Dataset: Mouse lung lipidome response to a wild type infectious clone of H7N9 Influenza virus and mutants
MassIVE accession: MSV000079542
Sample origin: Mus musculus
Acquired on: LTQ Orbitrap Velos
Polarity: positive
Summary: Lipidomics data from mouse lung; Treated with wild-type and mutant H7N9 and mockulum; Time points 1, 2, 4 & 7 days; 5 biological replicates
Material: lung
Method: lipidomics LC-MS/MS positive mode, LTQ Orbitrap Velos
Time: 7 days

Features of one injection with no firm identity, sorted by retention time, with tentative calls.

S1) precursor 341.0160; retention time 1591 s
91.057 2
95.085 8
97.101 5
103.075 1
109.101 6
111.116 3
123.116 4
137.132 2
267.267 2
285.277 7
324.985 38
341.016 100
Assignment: Small ions: 137.132 C10H17+, 123.116 C9H15+, 111.116 C8H15+, 109.101 C8H13+, 97.101 C7H13+, 95.085 C7H11+. Candidate ion formulas, none certain: C10H15O9P2+, score 0.29.

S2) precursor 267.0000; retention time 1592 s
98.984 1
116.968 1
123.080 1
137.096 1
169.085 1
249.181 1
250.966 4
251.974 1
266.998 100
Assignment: No annotation.

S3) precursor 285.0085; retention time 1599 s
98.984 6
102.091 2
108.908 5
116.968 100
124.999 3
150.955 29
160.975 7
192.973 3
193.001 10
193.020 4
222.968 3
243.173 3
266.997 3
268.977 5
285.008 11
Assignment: Likely inorganic or metal-containing ion.

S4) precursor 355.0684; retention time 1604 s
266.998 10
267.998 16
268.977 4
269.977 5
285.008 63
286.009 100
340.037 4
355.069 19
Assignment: Likely siloxane background ion. A better scan would help confirm this.

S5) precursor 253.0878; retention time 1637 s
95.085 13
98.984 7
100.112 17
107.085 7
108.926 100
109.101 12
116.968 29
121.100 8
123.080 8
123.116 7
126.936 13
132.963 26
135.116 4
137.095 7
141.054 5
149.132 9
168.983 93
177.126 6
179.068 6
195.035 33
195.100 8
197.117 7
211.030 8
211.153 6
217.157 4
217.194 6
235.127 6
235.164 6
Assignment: Small ions: 149.132 C11H17+, 123.116 C9H15+, 123.080 C8H11O+, 121.100 C9H13+, 109.101 C8H13+, 107.085 C8H11+, 95.085 C7H11+.

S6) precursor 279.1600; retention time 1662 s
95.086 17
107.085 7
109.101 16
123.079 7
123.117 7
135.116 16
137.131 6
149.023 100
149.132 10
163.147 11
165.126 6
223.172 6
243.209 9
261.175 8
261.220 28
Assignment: Small ions: 163.147 C12H19+, 149.132 C11H17+, 135.116 C10H15+, 123.117 C9H15+, 109.101 C8H13+, 107.085 C8H11+, 95.086 C7H11+. Candidate ion formulas, none certain: C13H27O4S+, score 0.29.

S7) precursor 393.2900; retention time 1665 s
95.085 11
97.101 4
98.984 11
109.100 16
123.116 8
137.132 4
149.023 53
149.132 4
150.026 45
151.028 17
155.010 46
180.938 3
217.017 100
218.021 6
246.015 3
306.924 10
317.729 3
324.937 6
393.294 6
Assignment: Small ions: 123.116 C9H15+, 109.100 C8H13+, 95.085 C7H11+.

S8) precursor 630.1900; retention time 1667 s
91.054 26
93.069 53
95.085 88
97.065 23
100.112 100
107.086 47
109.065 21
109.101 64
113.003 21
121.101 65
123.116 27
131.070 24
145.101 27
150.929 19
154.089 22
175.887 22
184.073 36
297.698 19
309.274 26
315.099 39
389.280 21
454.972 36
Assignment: Small ions: 145.101 C11H13+, 131.070 C6H11O3+, 123.116 C9H15+, 121.101 C9H13+, 109.101 C8H13+, 109.065 C7H9O+, 107.086 C8H11+, 100.112 C6H14N+, 97.065 C6H9O+, 95.085 C7H11+, 93.069 C7H9+, 91.054 C7H7+.
